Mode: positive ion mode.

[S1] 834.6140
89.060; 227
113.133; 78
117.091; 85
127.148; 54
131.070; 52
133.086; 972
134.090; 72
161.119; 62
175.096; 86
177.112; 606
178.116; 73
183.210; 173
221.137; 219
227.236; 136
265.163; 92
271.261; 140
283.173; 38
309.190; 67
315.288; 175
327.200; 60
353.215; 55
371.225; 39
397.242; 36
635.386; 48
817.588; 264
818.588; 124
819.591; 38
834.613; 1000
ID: Tentative composition C41H88NO15+. It comes off at 7.5 min.
Peak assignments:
  89.060 = C4H9O2+
  117.091 = C6H13O2+
  127.148 = C9H19+
  131.070 = C6H11O3+
  133.086 = C6H13O3+
  175.096 = C8H15O4+
  177.112 = C8H17O4+
  183.210 = C13H27+
  221.137 = C10H21O5+
  227.236 = C15H31O+
  265.163 = C12H25O6+
  271.261 = C17H35O2+
  309.190 = C14H29O7+
  315.288 = C19H39O3+
  327.200 = C14H31O8+
  353.215 = C16H33O8+
  635.386 = C28H59O15+
  817.588 = C41H85O15+ (NH3 lost)
  834.613 = C41H88NO15+ precursor
Candidates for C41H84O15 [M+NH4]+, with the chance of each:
  0.32 CCCCCCCCCCCCCOCCOCCOCCOCCOCCOCCOCCOCCOCCOCCOCCOCCOCCOCCO
  0.05 CC(C)CCCCCCCCCCOCCOCCOCCOCCOCCOCCOCCOCCOCCOCCOCCOCCOCCOCCO
  0.63 none of these

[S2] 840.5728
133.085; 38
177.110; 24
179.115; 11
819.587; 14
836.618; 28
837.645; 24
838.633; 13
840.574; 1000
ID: Tentative composition C46H83NO10P+. A better scan would help confirm this. It comes off at 7.5 min.

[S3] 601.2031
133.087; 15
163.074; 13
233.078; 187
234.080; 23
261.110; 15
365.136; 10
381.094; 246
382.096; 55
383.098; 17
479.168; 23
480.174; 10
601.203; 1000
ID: Tentative composition C32H34NaO10+. A better scan would help confirm this. It comes off at 7.5 min.
Peak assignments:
  163.074 = C10H11O2+
  233.078 = C11H14NaO4+
  261.110 = C13H18NaO4+
  601.203 = C32H34NaO10+ precursor

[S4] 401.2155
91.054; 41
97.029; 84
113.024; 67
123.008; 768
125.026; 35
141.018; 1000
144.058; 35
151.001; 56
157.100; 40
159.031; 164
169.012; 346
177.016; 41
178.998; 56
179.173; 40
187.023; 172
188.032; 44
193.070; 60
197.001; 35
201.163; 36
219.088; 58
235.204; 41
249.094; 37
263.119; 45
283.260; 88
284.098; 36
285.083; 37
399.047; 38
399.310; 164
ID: Ion C20H33O8+, likely [M+H]+ of C20H32O8; structure open. Class: Carboxylic acids and derivatives. It comes off at 7.3 min.
Peak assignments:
  91.054 = C7H7+
  97.029 = C5H5O2+
  141.018 = C6H5O4+
  169.012 = C7H5O5+
  187.023 = C7H7O6+
  193.070 = C7H13O6+
  235.204 = C16H27O+

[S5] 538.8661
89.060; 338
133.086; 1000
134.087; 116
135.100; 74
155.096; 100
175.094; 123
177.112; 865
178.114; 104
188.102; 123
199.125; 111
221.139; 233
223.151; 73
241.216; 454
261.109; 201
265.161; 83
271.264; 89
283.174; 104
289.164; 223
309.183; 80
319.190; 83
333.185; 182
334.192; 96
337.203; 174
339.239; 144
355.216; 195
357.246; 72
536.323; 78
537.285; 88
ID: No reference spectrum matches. No confident formula. Fragments with one fitting formula: 135.100 C6H15O3+, 133.086 C6H13O3+. Possible markers: 133.086 (polyethylene glycol unit). It comes off at 7.3 min.

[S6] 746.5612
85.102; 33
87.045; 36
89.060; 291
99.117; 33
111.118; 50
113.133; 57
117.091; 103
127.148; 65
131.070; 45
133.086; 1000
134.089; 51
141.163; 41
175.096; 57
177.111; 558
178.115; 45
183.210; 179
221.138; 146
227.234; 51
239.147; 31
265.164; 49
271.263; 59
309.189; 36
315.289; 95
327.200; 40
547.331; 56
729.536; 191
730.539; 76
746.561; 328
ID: Tentative composition C37H80NO13+. It comes off at 7.4 min.
Peak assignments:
  89.060 = C4H9O2+
  117.091 = C6H13O2+
  127.148 = C9H19+
  131.070 = C6H11O3+
  133.086 = C6H13O3+
  141.163 = C10H21+
  175.096 = C8H15O4+
  177.111 = C8H17O4+
  183.210 = C13H27+
  221.138 = C10H21O5+
  265.164 = C12H25O6+
  271.263 = C17H35O2+
  315.289 = C19H39O3+
  547.331 = C24H51O13+
  729.536 = C37H77O13+ (NH3 lost)
  746.561 = C37H80NO13+ precursor
Candidates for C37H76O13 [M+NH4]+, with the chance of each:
  0.28 CCCCCCCCCCCCCOCCOCCOCCOCCOCCOCCOCCOCCOCCOCCOCCOCCO
  0.04 CC(C)CCCCCCCCCCOCCOCCOCCOCCOCCOCCOCCOCCOCCOCCOCCOCCO
  0.03 CCCCCCC(CCCCC)COCCOCCOCCOCCOCCOCCOCCOCCOCCOCCOCCOCCO
  0.65 none of these

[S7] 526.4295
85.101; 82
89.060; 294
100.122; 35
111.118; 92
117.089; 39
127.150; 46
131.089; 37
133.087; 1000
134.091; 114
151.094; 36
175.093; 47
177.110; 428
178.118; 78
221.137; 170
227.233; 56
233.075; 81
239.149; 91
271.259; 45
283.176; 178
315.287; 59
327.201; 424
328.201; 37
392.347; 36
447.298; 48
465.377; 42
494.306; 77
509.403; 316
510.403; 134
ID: Tentative composition C27H60NO8+. A better scan would help confirm this. It comes off at 7.5 min.

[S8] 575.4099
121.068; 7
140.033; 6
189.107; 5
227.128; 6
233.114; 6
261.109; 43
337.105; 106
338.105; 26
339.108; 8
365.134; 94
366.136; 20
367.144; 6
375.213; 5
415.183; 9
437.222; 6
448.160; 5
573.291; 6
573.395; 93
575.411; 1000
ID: Tentative composition C29H60NaO9+. This ion alone may not settle the call. It comes off at 7.4 min.

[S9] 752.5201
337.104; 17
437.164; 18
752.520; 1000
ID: Tentative composition C42H75NO8P+. A better scan would help confirm this. It comes off at 7.4 min.

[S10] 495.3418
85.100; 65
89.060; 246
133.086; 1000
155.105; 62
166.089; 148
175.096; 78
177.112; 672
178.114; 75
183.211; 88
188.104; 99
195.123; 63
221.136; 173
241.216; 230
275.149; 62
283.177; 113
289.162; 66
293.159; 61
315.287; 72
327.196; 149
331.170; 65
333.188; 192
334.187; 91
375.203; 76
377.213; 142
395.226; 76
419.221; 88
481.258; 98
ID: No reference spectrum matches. No confident formula. Fragments with one fitting formula: 133.086 C6H13O3+, 89.060 C4H9O2+, 85.100 C6H13+. Possible markers: 133.086 (polyethylene glycol unit), 89.060 (polyethylene glycol unit). It comes off at 7.4 min.

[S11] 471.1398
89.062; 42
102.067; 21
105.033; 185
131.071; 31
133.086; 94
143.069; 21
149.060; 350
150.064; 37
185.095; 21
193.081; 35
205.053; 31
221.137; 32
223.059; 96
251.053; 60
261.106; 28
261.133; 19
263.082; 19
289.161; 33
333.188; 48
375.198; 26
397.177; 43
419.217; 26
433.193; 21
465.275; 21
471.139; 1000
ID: Ion C23H28KO8+, likely [M+K]+ of C23H28O8; structure open. It comes off at 7.3 min.
Peak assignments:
  105.033 = C7H5O+
  133.086 = C6H13O3+
  143.069 = C7H11O3+
  149.060 = C9H9O2+
  185.095 = C13H13O+
  221.137 = C10H21O5+
  223.059 = C11H11O5+
  261.133 = C12H21O6+
  263.082 = C16H16KO+
  471.139 = C23H28KO8+ precursor

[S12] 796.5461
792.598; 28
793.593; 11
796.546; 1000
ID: Tentative composition C44H79NO9P+. A better scan would help confirm this. It comes off at 7.5 min.

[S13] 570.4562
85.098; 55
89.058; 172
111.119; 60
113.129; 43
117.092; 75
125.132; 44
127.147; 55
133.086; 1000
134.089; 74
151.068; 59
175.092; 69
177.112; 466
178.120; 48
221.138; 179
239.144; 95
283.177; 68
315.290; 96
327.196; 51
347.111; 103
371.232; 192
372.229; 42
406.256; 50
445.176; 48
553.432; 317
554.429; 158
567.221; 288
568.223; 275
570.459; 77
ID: Ion C29H64NO9+, likely [M+NH4]+ of C29H60O9; structure open. A better scan would help confirm this. It comes off at 7.4 min.
Peak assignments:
  125.132 = C9H17+
  127.147 = C9H19+
  133.086 = C6H13O3+
  177.112 = C8H17O4+
  221.138 = C10H21O5+
  553.432 = C29H61O9+ (NH3 lost)
  570.459 = C29H64NO9+ precursor
Candidates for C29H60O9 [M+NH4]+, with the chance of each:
  0.11 CCCCCCCCCCCCCOCCOCCOCCOCCOCCOCCOCCOCCO
  0.89 none of these

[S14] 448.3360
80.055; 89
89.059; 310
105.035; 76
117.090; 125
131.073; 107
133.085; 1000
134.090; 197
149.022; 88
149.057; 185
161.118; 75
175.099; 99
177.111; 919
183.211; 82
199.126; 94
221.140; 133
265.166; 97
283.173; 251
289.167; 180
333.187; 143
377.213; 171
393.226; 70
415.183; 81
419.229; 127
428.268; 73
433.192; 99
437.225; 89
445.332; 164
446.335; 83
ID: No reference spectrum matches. No confident formula. Fragments with one fitting formula: 133.085 C6H13O3+, 89.059 C4H9O2+. Possible markers: 133.085 (polyethylene glycol unit), 89.059 (polyethylene glycol unit). It comes off at 7.4 min.

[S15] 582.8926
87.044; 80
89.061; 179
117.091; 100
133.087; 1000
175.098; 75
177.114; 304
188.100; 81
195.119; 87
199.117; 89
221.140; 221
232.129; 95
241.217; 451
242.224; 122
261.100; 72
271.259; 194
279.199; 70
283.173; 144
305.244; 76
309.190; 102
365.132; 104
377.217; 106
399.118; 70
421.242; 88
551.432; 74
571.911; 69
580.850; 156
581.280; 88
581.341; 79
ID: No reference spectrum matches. No confident formula. Fragments with one fitting formula: 87.044 C4H7O2+. It comes off at 7.3 min.

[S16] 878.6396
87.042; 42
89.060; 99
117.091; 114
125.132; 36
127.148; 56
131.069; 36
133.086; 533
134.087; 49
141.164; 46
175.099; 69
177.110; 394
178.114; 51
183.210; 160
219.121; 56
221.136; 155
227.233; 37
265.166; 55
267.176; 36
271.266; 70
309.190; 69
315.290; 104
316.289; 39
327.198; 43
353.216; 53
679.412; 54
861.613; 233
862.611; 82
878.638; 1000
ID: Ion C43H92NO16+, likely [M+NH4]+ of C43H88O16; structure open. It comes off at 7.3 min.
Peak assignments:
  89.060 = C4H9O2+
  117.091 = C6H13O2+
  125.132 = C9H17+
  127.148 = C9H19+
  131.069 = C6H11O3+
  133.086 = C6H13O3+
  141.164 = C10H21+
  175.099 = C11H13NO+•
  183.210 = C13H27+
  265.166 = C15H23NO3+•
  309.190 = C14H29O7+
  315.290 = C22H37N+•
  353.216 = C16H33O8+
  679.412 = C30H63O16+
  861.613 = C43H89O16+ (NH3 lost)
  862.611 = C42H88NO16+ (CH4 lost)
  878.638 = C43H92NO16+ precursor
Candidates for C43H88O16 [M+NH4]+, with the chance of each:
  0.42 CCCCCCCCCCCCCOCCOCCOCCOCCOCCOCCOCCOCCOCCOCCOCCOCCOCCOCCOCCO
  0.07 CC(C)CCCCCCCCCCOCCOCCOCCOCCOCCOCCOCCOCCOCCOCCOCCOCCOCCOCCOCCO
  0.51 none of these

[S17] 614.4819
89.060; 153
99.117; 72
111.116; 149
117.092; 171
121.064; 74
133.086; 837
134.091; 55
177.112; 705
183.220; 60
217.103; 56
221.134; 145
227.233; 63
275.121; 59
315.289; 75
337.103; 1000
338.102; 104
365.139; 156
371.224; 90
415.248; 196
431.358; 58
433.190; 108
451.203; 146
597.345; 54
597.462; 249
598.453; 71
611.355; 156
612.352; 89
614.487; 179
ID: Ion C31H68NO10+, likely [M+NH4]+ of C31H64O10; structure open. It comes off at 7.3 min.

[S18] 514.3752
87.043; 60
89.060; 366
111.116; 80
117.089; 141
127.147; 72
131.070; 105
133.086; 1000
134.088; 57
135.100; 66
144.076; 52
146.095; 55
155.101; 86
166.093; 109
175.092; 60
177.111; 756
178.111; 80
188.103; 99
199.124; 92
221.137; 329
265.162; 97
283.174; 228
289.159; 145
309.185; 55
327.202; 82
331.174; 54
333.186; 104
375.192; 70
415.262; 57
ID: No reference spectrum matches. No confident formula. Fragments with one fitting formula: 146.095 C10H12N+, 144.076 C5H10N3O2+, 133.086 C6H13O3+, 111.116 C8H15+, 89.060 C4H9O2+. Possible markers: 133.086 (polyethylene glycol unit), 89.060 (polyethylene glycol unit). It comes off at 7.4 min.

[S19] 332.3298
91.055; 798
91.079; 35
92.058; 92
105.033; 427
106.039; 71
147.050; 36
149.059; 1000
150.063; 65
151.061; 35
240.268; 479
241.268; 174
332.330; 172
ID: Tentative composition C23H42N+. A better scan would help confirm this. Some main peaks are unassigned, so the spectrum may be mixed. It comes off at 7.4 min.

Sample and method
Source: Homo sapiens
MS platform: maXis
Study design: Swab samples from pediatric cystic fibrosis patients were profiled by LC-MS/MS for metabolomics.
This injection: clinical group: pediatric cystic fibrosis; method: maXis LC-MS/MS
Data set: Pediatric CF samples
Repository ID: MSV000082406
